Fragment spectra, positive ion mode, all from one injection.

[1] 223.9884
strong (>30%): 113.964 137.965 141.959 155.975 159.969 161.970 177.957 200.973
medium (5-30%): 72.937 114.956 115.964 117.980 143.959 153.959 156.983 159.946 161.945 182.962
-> Reads as inorganic or metal-containing ion. Elutes at 509 s.

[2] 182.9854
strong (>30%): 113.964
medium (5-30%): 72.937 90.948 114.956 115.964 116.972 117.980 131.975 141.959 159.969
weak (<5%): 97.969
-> Reads as inorganic or metal-containing ion. Elutes at 510 s.

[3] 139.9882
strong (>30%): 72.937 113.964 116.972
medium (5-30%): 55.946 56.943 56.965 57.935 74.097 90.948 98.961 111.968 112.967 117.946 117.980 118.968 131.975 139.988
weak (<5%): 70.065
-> Reads as inorganic or metal-containing ion. Elutes at 509 s.

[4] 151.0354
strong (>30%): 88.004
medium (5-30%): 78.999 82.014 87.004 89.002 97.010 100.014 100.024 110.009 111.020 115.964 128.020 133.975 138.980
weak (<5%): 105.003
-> Likely magnesium adduct ion: MgC5H7N2O2+. A better scan would help confirm this. Elutes at 504 s.

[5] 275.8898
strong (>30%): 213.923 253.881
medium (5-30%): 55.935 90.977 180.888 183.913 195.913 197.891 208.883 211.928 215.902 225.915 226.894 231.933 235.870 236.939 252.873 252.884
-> Reads as inorganic or metal-containing ion. Elutes at 509 s.

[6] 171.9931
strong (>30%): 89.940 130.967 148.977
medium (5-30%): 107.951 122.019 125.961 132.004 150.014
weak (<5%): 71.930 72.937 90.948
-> Reads as inorganic or metal-containing ion. Elutes at 508 s.

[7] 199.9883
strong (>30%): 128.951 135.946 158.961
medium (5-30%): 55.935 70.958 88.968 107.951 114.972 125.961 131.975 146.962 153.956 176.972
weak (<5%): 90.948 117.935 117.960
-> Reads as inorganic or metal-containing ion. Elutes at 501 s.

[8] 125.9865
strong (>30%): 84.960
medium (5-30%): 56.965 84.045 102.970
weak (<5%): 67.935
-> Likely calcium adduct ion: CaC3H4NO2+. Elutes at 506 s.

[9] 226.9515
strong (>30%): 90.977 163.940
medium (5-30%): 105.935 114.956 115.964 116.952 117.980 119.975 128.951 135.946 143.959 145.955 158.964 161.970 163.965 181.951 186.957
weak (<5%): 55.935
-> Reads as inorganic or metal-containing ion. Elutes at 504 s.

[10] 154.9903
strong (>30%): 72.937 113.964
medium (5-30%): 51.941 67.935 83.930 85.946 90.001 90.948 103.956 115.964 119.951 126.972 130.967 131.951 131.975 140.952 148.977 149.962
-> Reads as inorganic or metal-containing ion. Elutes at 501 s.

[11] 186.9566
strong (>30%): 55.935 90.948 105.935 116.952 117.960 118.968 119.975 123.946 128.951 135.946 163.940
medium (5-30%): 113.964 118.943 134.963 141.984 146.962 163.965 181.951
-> Reads as inorganic or metal-containing ion. Elutes at 504 s.

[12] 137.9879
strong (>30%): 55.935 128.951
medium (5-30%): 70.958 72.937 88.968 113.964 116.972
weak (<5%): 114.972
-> Reads as inorganic or metal-containing ion. Elutes at 511 s.

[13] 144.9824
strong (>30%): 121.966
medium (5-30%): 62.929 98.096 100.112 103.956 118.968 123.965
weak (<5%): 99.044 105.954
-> Reads as inorganic or metal-containing ion. Elutes at 503 s.

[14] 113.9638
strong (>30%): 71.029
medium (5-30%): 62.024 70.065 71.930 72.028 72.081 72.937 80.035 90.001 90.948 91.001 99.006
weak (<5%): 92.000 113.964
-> Likely iron adduct ion: FeC2H4NO+. A better scan would help confirm this. Elutes at 506 s.

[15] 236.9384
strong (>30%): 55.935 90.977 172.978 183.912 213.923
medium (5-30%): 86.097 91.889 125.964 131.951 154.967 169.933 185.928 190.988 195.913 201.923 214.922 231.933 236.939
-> Reads as inorganic or metal-containing ion. Elutes at 507 s.

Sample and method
Organism: Homo sapiens
Instrument: Q Exactive
Study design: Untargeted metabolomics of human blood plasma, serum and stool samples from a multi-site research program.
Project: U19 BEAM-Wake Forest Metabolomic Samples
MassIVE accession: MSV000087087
